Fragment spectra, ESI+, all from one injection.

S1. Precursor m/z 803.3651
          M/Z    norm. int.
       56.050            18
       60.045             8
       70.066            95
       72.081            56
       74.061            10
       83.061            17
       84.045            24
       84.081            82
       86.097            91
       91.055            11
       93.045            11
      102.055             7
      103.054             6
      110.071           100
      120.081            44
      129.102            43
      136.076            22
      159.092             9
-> By mass alone: 159.092 C10H11N2+, 120.081 C8H10N+, 110.071 C5H8N3+, 103.054 C8H7+, 102.055 C4H8NO2+, 93.045 C5H5N2+, 91.055 C7H7+, 86.097 C5H12N+, 84.081 C5H10N+, 84.045 C4H6NO+, 83.061 C4H7N2+, 74.061 C3H8NO+, 72.081 C4H10N+, 70.066 C4H8N+, 60.045 C2H6NO+, 56.050 C3H6N+. Possible markers: 120.081 (phenylalanine immonium), 110.071 (histidine immonium), 86.097 (leucine or isoleucine immonium). Observed at 151 s.

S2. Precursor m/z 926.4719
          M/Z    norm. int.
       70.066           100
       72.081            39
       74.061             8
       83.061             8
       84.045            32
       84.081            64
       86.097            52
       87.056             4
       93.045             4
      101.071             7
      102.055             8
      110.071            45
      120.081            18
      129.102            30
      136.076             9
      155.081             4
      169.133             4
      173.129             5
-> By mass alone: 120.081 C8H10N+, 110.071 C5H8N3+, 102.055 C4H8NO2+, 101.071 C4H9N2O+, 86.097 C5H12N+, 84.081 C5H10N+, 84.045 C4H6NO+, 83.061 C4H7N2+, 74.061 C3H8NO+, 72.081 C4H10N+, 70.066 C4H8N+. Possible markers: 120.081 (phenylalanine immonium), 110.071 (histidine immonium), 86.097 (leucine or isoleucine immonium). Observed at 142 s.

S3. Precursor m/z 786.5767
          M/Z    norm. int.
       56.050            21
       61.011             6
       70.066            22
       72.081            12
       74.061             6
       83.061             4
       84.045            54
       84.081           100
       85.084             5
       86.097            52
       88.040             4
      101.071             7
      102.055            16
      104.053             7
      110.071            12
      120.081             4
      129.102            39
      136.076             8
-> By mass alone: 110.071 C5H8N3+, 102.055 C4H8NO2+, 101.071 C4H9N2O+, 86.097 C5H12N+, 84.081 C5H10N+, 84.045 C4H6NO+, 74.061 C3H8NO+, 72.081 C4H10N+, 70.066 C4H8N+, 56.050 C3H6N+. Possible markers: 86.097 (leucine or isoleucine immonium), 84.081 (lysine or pipecolate immonium), 84.045 (glutamate or glutamine fragment). Observed at 146 s.

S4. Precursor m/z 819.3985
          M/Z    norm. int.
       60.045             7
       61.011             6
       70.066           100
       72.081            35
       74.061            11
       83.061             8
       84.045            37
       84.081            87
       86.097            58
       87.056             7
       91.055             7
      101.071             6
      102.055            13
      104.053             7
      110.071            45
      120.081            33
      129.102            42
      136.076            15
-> By mass alone: 120.081 C8H10N+, 110.071 C5H8N3+, 102.055 C4H8NO2+, 101.071 C4H9N2O+, 91.055 C7H7+, 87.056 C3H7N2O+, 86.097 C5H12N+, 84.081 C5H10N+, 84.045 C4H6NO+, 83.061 C4H7N2+, 74.061 C3H8NO+, 72.081 C4H10N+, 70.066 C4H8N+, 60.045 C2H6NO+. Possible markers: 120.081 (phenylalanine immonium), 110.071 (histidine immonium), 86.097 (leucine or isoleucine immonium). Observed at 142 s.

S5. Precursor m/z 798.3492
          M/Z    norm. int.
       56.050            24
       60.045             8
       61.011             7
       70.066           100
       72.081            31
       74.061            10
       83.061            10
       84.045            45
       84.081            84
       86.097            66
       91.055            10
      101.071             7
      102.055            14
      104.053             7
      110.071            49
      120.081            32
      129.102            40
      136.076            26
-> By mass alone: 120.081 C8H10N+, 110.071 C5H8N3+, 102.055 C4H8NO2+, 101.071 C4H9N2O+, 91.055 C7H7+, 86.097 C5H12N+, 84.081 C5H10N+, 84.045 C4H6NO+, 83.061 C4H7N2+, 74.061 C3H8NO+, 72.081 C4H10N+, 70.066 C4H8N+, 60.045 C2H6NO+, 56.050 C3H6N+. Possible markers: 120.081 (phenylalanine immonium), 110.071 (histidine immonium), 86.097 (leucine or isoleucine immonium). Observed at 145 s.

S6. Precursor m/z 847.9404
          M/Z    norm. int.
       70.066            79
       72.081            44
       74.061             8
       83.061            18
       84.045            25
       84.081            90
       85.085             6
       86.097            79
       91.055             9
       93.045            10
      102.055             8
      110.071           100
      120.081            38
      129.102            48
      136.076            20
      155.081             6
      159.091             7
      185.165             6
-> By mass alone: 159.091 C10H11N2+, 120.081 C8H10N+, 110.071 C5H8N3+, 102.055 C4H8NO2+, 93.045 C5H5N2+, 91.055 C7H7+, 86.097 C5H12N+, 84.081 C5H10N+, 84.045 C4H6NO+, 83.061 C4H7N2+, 74.061 C3H8NO+, 72.081 C4H10N+, 70.066 C4H8N+. Possible markers: 120.081 (phenylalanine immonium), 110.071 (histidine immonium), 86.097 (leucine or isoleucine immonium). Observed at 147 s.

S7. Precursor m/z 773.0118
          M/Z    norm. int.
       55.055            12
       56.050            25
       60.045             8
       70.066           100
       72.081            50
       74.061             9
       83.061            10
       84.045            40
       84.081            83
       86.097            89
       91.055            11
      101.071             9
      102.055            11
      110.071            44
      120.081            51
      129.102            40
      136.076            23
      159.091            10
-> By mass alone: 159.091 C10H11N2+, 120.081 C8H10N+, 110.071 C5H8N3+, 102.055 C4H8NO2+, 101.071 C4H9N2O+, 91.055 C7H7+, 86.097 C5H12N+, 84.081 C5H10N+, 84.045 C4H6NO+, 83.061 C4H7N2+, 74.061 C3H8NO+, 72.081 C4H10N+, 70.066 C4H8N+, 60.045 C2H6NO+, 56.050 C3H6N+, 55.055 C4H7+. Possible markers: 120.081 (phenylalanine immonium), 110.071 (histidine immonium), 86.097 (leucine or isoleucine immonium). Observed at 151 s.

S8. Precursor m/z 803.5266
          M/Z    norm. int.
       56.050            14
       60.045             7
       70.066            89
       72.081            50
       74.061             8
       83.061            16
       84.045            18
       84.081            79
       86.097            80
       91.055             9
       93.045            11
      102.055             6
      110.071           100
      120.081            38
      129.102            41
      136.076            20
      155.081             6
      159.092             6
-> By mass alone: 159.092 C10H11N2+, 120.081 C8H10N+, 110.071 C5H8N3+, 102.055 C4H8NO2+, 93.045 C5H5N2+, 91.055 C7H7+, 86.097 C5H12N+, 84.081 C5H10N+, 84.045 C4H6NO+, 83.061 C4H7N2+, 74.061 C3H8NO+, 72.081 C4H10N+, 70.066 C4H8N+, 60.045 C2H6NO+, 56.050 C3H6N+. Possible markers: 120.081 (phenylalanine immonium), 110.071 (histidine immonium), 86.097 (leucine or isoleucine immonium). Observed at 147 s.

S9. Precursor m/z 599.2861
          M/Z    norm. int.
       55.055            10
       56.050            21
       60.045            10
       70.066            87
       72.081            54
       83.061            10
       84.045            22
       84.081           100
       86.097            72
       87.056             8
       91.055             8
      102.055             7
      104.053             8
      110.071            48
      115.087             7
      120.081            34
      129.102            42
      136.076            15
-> By mass alone: 120.081 C8H10N+, 115.087 C5H11N2O+, 110.071 C5H8N3+, 102.055 C4H8NO2+, 91.055 C7H7+, 87.056 C3H7N2O+, 86.097 C5H12N+, 84.081 C5H10N+, 84.045 C4H6NO+, 83.061 C4H7N2+, 72.081 C4H10N+, 70.066 C4H8N+, 60.045 C2H6NO+, 56.050 C3H6N+, 55.055 C4H7+. Possible markers: 120.081 (phenylalanine immonium), 110.071 (histidine immonium), 84.081 (lysine or pipecolate immonium). Observed at 149 s.

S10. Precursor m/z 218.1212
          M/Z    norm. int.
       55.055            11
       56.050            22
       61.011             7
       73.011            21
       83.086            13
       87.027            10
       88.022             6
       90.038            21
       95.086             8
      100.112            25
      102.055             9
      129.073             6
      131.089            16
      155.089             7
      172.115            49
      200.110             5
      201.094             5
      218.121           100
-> Tentatively 2-pentyl-1,3-thiazinane-4-carboxylic acid, CCCCCC1NC(C(=O)O)CCS1 (C10H19NO2S, [M+H]+). Likely class: Carboxylic acids and derivatives. (p = 0.55). Observed at 140 s.
Candidates for C10H19NO2S [M+H]+, with the chance of each: 0.55 2-pentyl-1,3-thiazinane-4-carboxylic acid, CCCCCC1NC(C(=O)O)CCS1; 0.10 2-pentan-2-yl-1,3-thiazinane-4-carboxylic acid, CCCC(C)C1NC(C(=O)O)CCS1; 0.04 CC(C)CC1(C)NC(C(=O)O)CCS1; 0.31 other
Annotated peaks: 218.121 = precursor; 201.094 = C10H17O2S+ (NH3 lost); 200.110 = C10H18NOS+ (H2O lost); 172.115 = C9H18NS+ (CH2O2 lost); 155.089 = C9H15S+ (CH5NO2 lost); 131.089 = C7H15S+ (C3H5NO2 lost); 129.073 = C7H13S+ (C3H7NO2 lost); 102.055 = C4H8NO2+ (C6H12S lost); 100.112 = C6H14N+ (C4H6O2S lost); 95.086 = C7H11+ (C3H9NO2S lost); 90.038 = C3H8NS+ (C7H12O2 lost); 88.022 = C3H6NS+ (C7H14O2 lost); 87.027 = C4H7S+ (C6H13NO2 lost); 83.086 = C6H11+ (C4H9NO2S lost); 73.011 = C3H5S+ (C7H15NO2 lost); 61.011 = C2H5S+ (C8H15NO2 lost); 56.050 = C3H6N+ (C7H14O2S lost); 55.055 = C4H7+ (C6H13NO2S lost)

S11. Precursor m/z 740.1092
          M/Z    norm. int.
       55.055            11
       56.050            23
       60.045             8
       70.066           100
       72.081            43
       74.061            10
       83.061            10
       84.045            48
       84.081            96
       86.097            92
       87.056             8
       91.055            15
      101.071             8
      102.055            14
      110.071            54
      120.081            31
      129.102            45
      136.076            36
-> By mass alone: 120.081 C8H10N+, 110.071 C5H8N3+, 102.055 C4H8NO2+, 101.071 C4H9N2O+, 91.055 C7H7+, 87.056 C3H7N2O+, 86.097 C5H12N+, 84.081 C5H10N+, 84.045 C4H6NO+, 83.061 C4H7N2+, 74.061 C3H8NO+, 72.081 C4H10N+, 70.066 C4H8N+, 60.045 C2H6NO+, 56.050 C3H6N+, 55.055 C4H7+. Possible markers: 120.081 (phenylalanine immonium), 110.071 (histidine immonium), 86.097 (leucine or isoleucine immonium). Observed at 145 s.

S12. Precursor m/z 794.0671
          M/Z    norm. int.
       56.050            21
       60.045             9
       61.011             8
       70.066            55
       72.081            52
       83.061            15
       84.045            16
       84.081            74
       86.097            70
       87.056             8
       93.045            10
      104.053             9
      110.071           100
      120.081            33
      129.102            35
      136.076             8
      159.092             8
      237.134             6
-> By mass alone: 159.092 C10H11N2+, 120.081 C8H10N+, 110.071 C5H8N3+, 93.045 C5H5N2+, 87.056 C3H7N2O+, 86.097 C5H12N+, 84.081 C5H10N+, 84.045 C4H6NO+, 83.061 C4H7N2+, 72.081 C4H10N+, 70.066 C4H8N+, 60.045 C2H6NO+, 56.050 C3H6N+. Possible markers: 120.081 (phenylalanine immonium), 110.071 (histidine immonium), 86.097 (leucine or isoleucine immonium). Observed at 151 s.

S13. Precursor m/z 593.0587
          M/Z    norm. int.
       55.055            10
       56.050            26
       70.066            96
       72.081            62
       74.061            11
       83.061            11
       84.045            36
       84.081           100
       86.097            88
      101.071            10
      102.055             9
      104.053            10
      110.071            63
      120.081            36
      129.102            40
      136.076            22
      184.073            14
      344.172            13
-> Best ion formula, uncertain: C22H22ClN8O4S3+. (p = 0.58). Observed at 149 s.
Annotated peaks: 184.073 = C7H10N3O3+; 136.076 = C8H10NO+; 129.102 = C6H13N2O+; 120.081 = C8H10N+; 110.071 = C5H8N3+; 104.053 = C4H10NS+; 102.055 = C4H8NO2+; 101.071 = C4H9N2O+; 86.097 = C5H12N+; 84.081 = C5H10N+; 84.045 = C4H6NO+; 83.061 = C4H7N2+; 74.061 = C3H8NO+; 72.081 = C4H10N+; 70.066 = C4H8N+; 56.050 = C3H6N+; 55.055 = C4H7+

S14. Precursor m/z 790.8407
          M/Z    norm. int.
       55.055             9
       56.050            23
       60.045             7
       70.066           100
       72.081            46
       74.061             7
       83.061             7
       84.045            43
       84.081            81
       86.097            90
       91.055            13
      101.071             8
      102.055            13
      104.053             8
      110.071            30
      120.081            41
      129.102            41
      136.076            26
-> By mass alone: 120.081 C8H10N+, 110.071 C5H8N3+, 102.055 C4H8NO2+, 101.071 C4H9N2O+, 91.055 C7H7+, 86.097 C5H12N+, 84.081 C5H10N+, 84.045 C4H6NO+, 83.061 C4H7N2+, 74.061 C3H8NO+, 72.081 C4H10N+, 70.066 C4H8N+, 60.045 C2H6NO+, 56.050 C3H6N+, 55.055 C4H7+. Possible markers: 120.081 (phenylalanine immonium), 110.071 (histidine immonium), 86.097 (leucine or isoleucine immonium). Observed at 151 s.

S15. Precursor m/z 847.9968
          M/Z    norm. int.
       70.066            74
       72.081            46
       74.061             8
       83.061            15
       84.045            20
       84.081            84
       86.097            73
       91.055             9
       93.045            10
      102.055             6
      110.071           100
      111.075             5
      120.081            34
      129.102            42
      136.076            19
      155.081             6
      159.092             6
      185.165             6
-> By mass alone: 159.092 C10H11N2+, 120.081 C8H10N+, 110.071 C5H8N3+, 102.055 C4H8NO2+, 93.045 C5H5N2+, 91.055 C7H7+, 86.097 C5H12N+, 84.081 C5H10N+, 84.045 C4H6NO+, 83.061 C4H7N2+, 74.061 C3H8NO+, 72.081 C4H10N+, 70.066 C4H8N+. Possible markers: 120.081 (phenylalanine immonium), 110.071 (histidine immonium), 86.097 (leucine or isoleucine immonium). Observed at 147 s.

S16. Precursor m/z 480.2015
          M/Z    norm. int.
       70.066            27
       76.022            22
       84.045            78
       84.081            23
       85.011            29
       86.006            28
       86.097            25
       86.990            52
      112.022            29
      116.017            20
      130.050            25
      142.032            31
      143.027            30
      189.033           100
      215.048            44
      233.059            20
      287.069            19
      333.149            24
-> Ion C19H34N3O9S+, likely [M+H]+ of C19H33N3O9S; structure open. Likely class: Carboxylic acids and derivatives. (p = 0.85). Observed at 141 s.
Annotated peaks: 333.149 = C14H25N2O5S+ (C5H9NO4 lost); 287.069 = C11H15N2O5S+ (C8H19NO4 lost); 189.033 = C6H9N2O3S+; 143.027 = C5H7N2OS+; 142.032 = C6H8NOS+; 130.050 = C5H8NO3+; 116.017 = C4H6NOS+; 112.022 = C5H6NS+; 86.990 = C3H3OS+; 86.097 = C5H12N+; 86.006 = C3H4NS+; 85.011 = C4H5S+; 84.081 = C5H10N+; 84.045 = C4H6NO+; 76.022 = C2H6NS+; 70.066 = C4H8N+

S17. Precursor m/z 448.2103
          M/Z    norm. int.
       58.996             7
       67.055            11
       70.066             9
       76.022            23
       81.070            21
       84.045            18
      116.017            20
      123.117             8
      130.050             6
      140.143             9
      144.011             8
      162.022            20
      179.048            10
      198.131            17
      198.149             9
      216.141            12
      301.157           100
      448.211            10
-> Ion C19H34N3O7S+, likely [M+H]+ of C19H33N3O7S; structure open. Likely class: Carboxylic acids and derivatives. A better scan would help confirm this. (p = 0.87). Observed at 145 s.
Candidates for C19H33N3O7S [M+H]+, with the chance of each: 0.34 CCCCCCC(CC=O)SCC(NC(=O)CCC(N)C(=O)O)C(=O)NCC(=O)O; 0.03 CCCCCCCC(C=O)SCC(NC(=O)CCC(N)C(=O)O)C(=O)NCC(=O)O (in silico); 0.63 other
Annotated peaks: 448.211 = precursor; 301.157 = C14H25N2O3S+ (C5H9NO4 lost); 216.141 = C11H22NOS+; 198.149 = C11H20NO2+; 198.131 = C11H20NS+; 162.022 = C5H8NO3S+; 144.011 = C5H6NO2S+; 140.143 = C9H18N+; 130.050 = C5H8NO3+; 123.117 = C9H15+; 116.017 = C4H6NOS+; 84.045 = C4H6NO+; 81.070 = C6H9+; 76.022 = C2H6NS+; 70.066 = C4H8N+; 67.055 = C5H7+; 58.996 = C2H3S+

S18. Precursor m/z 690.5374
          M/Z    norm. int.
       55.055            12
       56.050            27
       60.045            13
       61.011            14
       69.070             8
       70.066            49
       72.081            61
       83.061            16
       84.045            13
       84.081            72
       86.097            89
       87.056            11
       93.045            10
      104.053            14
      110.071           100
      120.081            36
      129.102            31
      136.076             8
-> By mass alone: 120.081 C8H10N+, 110.071 C5H8N3+, 93.045 C5H5N2+, 87.056 C3H7N2O+, 86.097 C5H12N+, 84.081 C5H10N+, 84.045 C4H6NO+, 83.061 C4H7N2+, 72.081 C4H10N+, 70.066 C4H8N+, 69.070 C5H9+, 60.045 C2H6NO+, 56.050 C3H6N+, 55.055 C4H7+. Possible markers: 120.081 (phenylalanine immonium), 110.071 (histidine immonium), 86.097 (leucine or isoleucine immonium). Observed at 150 s.

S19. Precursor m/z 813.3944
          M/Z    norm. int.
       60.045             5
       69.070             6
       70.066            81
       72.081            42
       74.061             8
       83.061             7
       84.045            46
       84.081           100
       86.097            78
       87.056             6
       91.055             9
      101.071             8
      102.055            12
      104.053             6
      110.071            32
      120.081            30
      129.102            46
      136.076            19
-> By mass alone: 120.081 C8H10N+, 110.071 C5H8N3+, 102.055 C4H8NO2+, 101.071 C4H9N2O+, 91.055 C7H7+, 87.056 C3H7N2O+, 86.097 C5H12N+, 84.081 C5H10N+, 84.045 C4H6NO+, 83.061 C4H7N2+, 74.061 C3H8NO+, 72.081 C4H10N+, 70.066 C4H8N+, 69.070 C5H9+, 60.045 C2H6NO+. Possible markers: 120.081 (phenylalanine immonium), 110.071 (histidine immonium), 86.097 (leucine or isoleucine immonium). Observed at 147 s.

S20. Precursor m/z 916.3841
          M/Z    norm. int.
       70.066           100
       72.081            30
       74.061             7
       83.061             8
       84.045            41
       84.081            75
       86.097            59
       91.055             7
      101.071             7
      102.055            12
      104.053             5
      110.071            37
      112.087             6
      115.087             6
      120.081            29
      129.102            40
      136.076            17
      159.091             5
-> By mass alone: 159.091 C10H11N2+, 120.081 C8H10N+, 115.087 C5H11N2O+, 112.087 C5H10N3+, 110.071 C5H8N3+, 102.055 C4H8NO2+, 101.071 C4H9N2O+, 91.055 C7H7+, 86.097 C5H12N+, 84.081 C5H10N+, 84.045 C4H6NO+, 83.061 C4H7N2+, 74.061 C3H8NO+, 72.081 C4H10N+, 70.066 C4H8N+. Possible markers: 120.081 (phenylalanine immonium), 110.071 (histidine immonium), 86.097 (leucine or isoleucine immonium). Observed at 144 s.

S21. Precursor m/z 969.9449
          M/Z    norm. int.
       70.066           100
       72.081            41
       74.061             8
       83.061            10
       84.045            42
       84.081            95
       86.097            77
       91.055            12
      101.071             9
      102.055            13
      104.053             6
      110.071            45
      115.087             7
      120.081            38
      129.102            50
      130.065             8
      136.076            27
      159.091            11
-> By mass alone: 159.091 C10H11N2+, 130.065 C9H8N+, 120.081 C8H10N+, 115.087 C5H11N2O+, 110.071 C5H8N3+, 102.055 C4H8NO2+, 101.071 C4H9N2O+, 91.055 C7H7+, 86.097 C5H12N+, 84.081 C5H10N+, 84.045 C4H6NO+, 83.061 C4H7N2+, 74.061 C3H8NO+, 72.081 C4H10N+, 70.066 C4H8N+. Possible markers: 120.081 (phenylalanine immonium), 110.071 (histidine immonium), 86.097 (leucine or isoleucine immonium). Observed at 148 s.

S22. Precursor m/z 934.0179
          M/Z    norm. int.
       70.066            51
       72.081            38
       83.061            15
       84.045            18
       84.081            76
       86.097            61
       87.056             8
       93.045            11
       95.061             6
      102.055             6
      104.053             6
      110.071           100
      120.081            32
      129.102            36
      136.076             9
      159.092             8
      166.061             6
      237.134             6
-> By mass alone: 159.092 C10H11N2+, 120.081 C8H10N+, 110.071 C5H8N3+, 102.055 C4H8NO2+, 95.061 C5H7N2+, 93.045 C5H5N2+, 87.056 C3H7N2O+, 86.097 C5H12N+, 84.081 C5H10N+, 84.045 C4H6NO+, 83.061 C4H7N2+, 72.081 C4H10N+, 70.066 C4H8N+. Possible markers: 120.081 (phenylalanine immonium), 110.071 (histidine immonium), 86.097 (leucine or isoleucine immonium). Observed at 150 s.

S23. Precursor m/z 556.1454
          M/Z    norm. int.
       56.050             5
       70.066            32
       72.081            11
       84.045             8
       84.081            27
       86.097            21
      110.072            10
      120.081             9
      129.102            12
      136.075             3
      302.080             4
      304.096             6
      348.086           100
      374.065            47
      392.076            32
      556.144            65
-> By mass alone: 120.081 C8H10N+, 110.072 C5H8N3+, 86.097 C5H12N+, 84.081 C5H10N+, 84.045 C4H6NO+, 72.081 C4H10N+, 70.066 C4H8N+. Possible markers: 84.081 (lysine or pipecolate immonium), 70.066 (proline immonium). Observed at 142 s.

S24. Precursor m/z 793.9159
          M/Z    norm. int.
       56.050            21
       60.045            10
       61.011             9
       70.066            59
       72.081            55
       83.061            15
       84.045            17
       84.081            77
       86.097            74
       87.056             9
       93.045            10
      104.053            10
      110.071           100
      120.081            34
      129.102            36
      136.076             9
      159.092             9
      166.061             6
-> By mass alone: 159.092 C10H11N2+, 120.081 C8H10N+, 110.071 C5H8N3+, 93.045 C5H5N2+, 87.056 C3H7N2O+, 86.097 C5H12N+, 84.081 C5H10N+, 84.045 C4H6NO+, 83.061 C4H7N2+, 72.081 C4H10N+, 70.066 C4H8N+, 60.045 C2H6NO+, 56.050 C3H6N+. Possible markers: 120.081 (phenylalanine immonium), 110.071 (histidine immonium), 86.097 (leucine or isoleucine immonium). Observed at 151 s.

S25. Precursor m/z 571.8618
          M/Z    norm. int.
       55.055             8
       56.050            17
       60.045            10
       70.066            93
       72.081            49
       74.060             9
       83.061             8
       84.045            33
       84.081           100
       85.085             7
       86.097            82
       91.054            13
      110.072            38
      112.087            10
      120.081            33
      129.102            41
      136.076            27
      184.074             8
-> By mass alone: 120.081 C8H10N+, 112.087 C5H10N3+, 110.072 C5H8N3+, 91.054 C7H7+, 86.097 C5H12N+, 84.081 C5H10N+, 84.045 C4H6NO+, 83.061 C4H7N2+, 74.060 C3H8NO+, 72.081 C4H10N+, 70.066 C4H8N+, 60.045 C2H6NO+, 56.050 C3H6N+, 55.055 C4H7+. Possible markers: 120.081 (phenylalanine immonium), 110.072 (histidine immonium), 84.081 (lysine or pipecolate immonium). Observed at 145 s.

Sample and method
Organism: Golden Syrian hamster
Acquired on: Q Exactive Plus
Study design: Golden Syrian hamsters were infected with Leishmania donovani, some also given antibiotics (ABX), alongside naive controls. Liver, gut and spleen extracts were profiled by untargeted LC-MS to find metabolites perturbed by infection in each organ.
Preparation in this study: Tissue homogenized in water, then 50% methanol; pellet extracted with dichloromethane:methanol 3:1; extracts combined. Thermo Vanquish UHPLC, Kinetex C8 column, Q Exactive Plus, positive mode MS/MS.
Run details: treatment: no antibiotics; health: infected with Leishmania donovani; method: C8 column, positive mode, Q Exactive Plus; material: gut
Study: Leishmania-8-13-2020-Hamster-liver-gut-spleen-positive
